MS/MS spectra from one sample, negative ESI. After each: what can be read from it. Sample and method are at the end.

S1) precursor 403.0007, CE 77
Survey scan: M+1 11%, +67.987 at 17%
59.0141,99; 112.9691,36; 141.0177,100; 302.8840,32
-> Likely salt cluster ion: C10H15O10Na3K-. A better scan would help confirm this. RT 9.4 min.

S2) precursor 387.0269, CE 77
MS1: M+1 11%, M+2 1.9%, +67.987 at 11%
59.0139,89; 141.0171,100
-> Likely salt cluster ion: C10H15O10Na4-. A better scan would help confirm this. RT 9.4 min.

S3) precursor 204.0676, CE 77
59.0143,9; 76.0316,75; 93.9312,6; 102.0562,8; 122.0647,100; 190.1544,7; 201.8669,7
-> No confident formula. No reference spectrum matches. RT 9.4 min.

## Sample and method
Organism: Escherichia coli
Instrument: Thermo Orbitrap Exploris 240
Strain: clinical isolate
Material: bacterial cell pellet
Time: 2 h
Dose: 4x MIC
Title: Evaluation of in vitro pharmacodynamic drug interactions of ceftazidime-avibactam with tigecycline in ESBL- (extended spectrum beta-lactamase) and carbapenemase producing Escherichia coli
